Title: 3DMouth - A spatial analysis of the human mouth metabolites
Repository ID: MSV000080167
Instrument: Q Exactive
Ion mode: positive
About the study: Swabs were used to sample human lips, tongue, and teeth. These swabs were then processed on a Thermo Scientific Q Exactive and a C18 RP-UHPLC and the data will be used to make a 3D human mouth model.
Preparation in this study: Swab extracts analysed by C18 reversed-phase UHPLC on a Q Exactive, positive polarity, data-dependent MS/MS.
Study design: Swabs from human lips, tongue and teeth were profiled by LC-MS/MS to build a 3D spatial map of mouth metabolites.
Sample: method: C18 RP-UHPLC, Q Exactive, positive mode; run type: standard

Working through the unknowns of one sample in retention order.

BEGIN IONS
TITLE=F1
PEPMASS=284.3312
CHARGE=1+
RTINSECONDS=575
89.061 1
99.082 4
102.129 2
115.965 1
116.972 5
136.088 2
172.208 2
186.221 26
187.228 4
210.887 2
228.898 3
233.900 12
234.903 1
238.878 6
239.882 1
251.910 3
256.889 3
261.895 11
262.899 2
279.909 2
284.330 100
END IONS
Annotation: Best ion formula, uncertain: C19H42N+. This scan alone may not settle the call.

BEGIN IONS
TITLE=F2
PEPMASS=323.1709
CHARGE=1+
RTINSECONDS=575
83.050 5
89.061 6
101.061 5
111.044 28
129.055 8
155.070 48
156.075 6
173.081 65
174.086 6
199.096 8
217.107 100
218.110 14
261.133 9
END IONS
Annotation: Composition C14H27O8+; not identified further. This scan alone may not settle the call.
Annotated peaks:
  83.050 C5H7O+
  89.061 C4H9O2+
  101.061 C5H9O2+
  111.044 C6H7O2+
  129.055 C6H9O3+
  173.081 C8H13O4+
  217.107 C10H17O5+
  261.133 C12H21O6+ (loss of C2H6O2)

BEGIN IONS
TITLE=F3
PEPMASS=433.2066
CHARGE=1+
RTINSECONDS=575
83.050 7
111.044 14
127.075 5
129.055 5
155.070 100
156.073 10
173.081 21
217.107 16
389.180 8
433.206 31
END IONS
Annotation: [M+H]+ of C20H32O10; best candidate, uncertain: 1,4,7,14,17,20-hexaoxacyclohexacosane-8,13,21,26-tetrone, O=C1CCCCC(=O)OCCOCCOC(=O)CCCCC(=O)OCCOCCO1.
Annotated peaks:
  83.050 C5H7O+
  111.044 C6H7O2+
  127.075 C7H11O2+
  129.055 C6H9O3+
  173.081 C8H13O4+
  217.107 C10H17O5+
  389.180 C18H29O9+ (loss of C2H4O)
  433.206 precursor
Possible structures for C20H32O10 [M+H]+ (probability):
  1,4,7,14,17,20-hexaoxacyclohexacosane-8,13,21,26-tetrone, O=C1CCCCC(=O)OCCOCCOC(=O)CCCCC(=O)OCCOCCO1: 67%
  not listed: 33%

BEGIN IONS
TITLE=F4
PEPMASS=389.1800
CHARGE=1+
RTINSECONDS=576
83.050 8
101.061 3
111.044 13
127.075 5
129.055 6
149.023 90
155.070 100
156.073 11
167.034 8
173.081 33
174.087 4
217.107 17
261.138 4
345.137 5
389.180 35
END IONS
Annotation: [M+H]+ of C18H28O9; best candidate, uncertain: 1,4,7,14,17-pentaoxacyclotricosane-8,13,18,23-tetrone, O=C1CCCCC(=O)OCCOC(=O)CCCCC(=O)OCCOCCO1.
Annotated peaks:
  83.050 C5H7O+
  111.044 C6H7O2+
  127.075 C7H11O2+
  129.055 C6H9O3+
  149.023 C8H5O3+
  167.034 C8H7O4+
  173.081 C8H13O4+
  217.107 C10H17O5+
  389.180 precursor
Possible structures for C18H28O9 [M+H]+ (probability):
  1,4,7,14,17-pentaoxacyclotricosane-8,13,18,23-tetrone, O=C1CCCCC(=O)OCCOC(=O)CCCCC(=O)OCCOCCO1: 65%
  not listed: 35%

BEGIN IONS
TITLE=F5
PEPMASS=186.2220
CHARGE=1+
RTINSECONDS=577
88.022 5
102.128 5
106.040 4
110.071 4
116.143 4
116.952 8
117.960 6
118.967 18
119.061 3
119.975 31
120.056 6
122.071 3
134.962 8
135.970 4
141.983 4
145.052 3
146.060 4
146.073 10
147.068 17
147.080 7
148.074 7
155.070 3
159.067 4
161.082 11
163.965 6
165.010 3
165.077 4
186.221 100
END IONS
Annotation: Best ion formula, uncertain: C12H28N+. May be an in-source fragment.

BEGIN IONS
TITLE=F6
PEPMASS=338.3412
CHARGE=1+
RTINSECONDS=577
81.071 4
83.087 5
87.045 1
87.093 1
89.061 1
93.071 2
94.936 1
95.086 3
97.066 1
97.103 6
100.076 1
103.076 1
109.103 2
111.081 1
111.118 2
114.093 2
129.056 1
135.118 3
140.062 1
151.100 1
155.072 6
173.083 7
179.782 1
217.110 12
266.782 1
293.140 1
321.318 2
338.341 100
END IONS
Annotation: Likely formula C22H43NO ([M+H]+, ion C22H44NO+). This scan alone may not settle the call.
Annotated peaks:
  81.071 C6H9+
  83.087 C6H11+
  93.071 C7H9+
  95.086 C7H11+
  97.066 C6H9O+
  97.103 C7H13+
  100.076 C5H10NO+
  109.103 C8H13+
  111.081 C7H11O+
  111.118 C8H15+
  114.093 C6H12NO+
  135.118 C10H15+
  321.318 C22H41O+ (loss of NH3)
  338.341 precursor

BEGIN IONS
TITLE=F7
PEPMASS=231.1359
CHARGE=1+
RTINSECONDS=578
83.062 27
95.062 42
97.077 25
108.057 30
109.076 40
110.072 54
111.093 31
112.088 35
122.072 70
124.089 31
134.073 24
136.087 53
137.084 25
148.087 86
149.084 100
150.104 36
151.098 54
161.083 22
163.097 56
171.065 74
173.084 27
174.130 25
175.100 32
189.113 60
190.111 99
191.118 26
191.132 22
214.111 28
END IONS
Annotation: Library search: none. Candidate ion formulas, none certain: C11H15N6+ (score 0.68, explains 100%). Assuming C11H15N6+: fragment formulas: 214.111 C11H12N5+, 191.132 C10H15N4+, 190.111 C9H12N5+, 189.113 C10H13N4+, 175.100 C9H11N4+, 173.084 C9H9N4+, 171.065 C9H7N4+, 163.097 C8H11N4+, 161.083 C8H9N4+, 151.098 C7H11N4+, 150.104 C8H12N3+, 149.084 C7H9N4+, 148.087 C8H10N3+, 137.084 C6H9N4+, 136.087 C7H10N3+, 134.073 C7H8N3+, 124.089 C6H10N3+, 122.072 C6H8N3+, 112.088 C5H10N3+, 111.093 C6H11N2+, 110.072 C5H8N3+, 109.076 C6H9N2+, 108.057 C5H6N3+, 97.077 C5H9N2+, 95.062 C5H7N2+, 83.062 C4H7N2+. Precursor loses NH3 to 214.111.

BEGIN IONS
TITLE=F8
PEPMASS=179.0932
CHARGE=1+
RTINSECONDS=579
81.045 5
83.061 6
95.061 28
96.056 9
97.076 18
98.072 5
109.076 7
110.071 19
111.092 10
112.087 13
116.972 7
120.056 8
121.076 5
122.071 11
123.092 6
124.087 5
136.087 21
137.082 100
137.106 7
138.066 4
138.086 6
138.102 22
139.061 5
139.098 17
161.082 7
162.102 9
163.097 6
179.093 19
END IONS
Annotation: Likely formula C8H10N4O ([M+H]+, ion C8H11N4O+).
Annotated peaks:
  81.045 C4H5N2+ (loss of C4H6N2O)
  83.061 C4H7N2+ (loss of C4H4N2O)
  95.061 C5H7N2+ (loss of C3H4N2O)
  96.056 C4H6N3+ (loss of C4H5NO)
  97.076 C5H9N2+ (loss of C3H2N2O)
  98.072 C4H8N3+ (loss of C4H3NO)
  109.076 C6H9N2+ (loss of C2H2N2O)
  110.071 C5H8N3+ (loss of C3H3NO)
  111.092 C6H11N2+ (loss of C2N2O)
  112.087 C5H10N3+ (loss of C3HNO)
  120.056 C6H6N3+ (loss of C2H5NO)
  121.076 C7H9N2+ (loss of CH2N2O)
  122.071 C6H8N3+ (loss of C2H3NO)
  123.092 C7H11N2+ (loss of CN2O)
  124.087 C6H10N3+ (loss of C2HNO)
  136.087 C7H10N3+ (loss of HNCO)
  137.082 C6H9N4+ (loss of C2H2O)
  138.066 C6H8N3O+ (loss of C2H3N)
  139.061 C5H7N4O+ (loss of C3H4)
  161.082 C8H9N4+ (loss of H2O)
  179.093 precursor
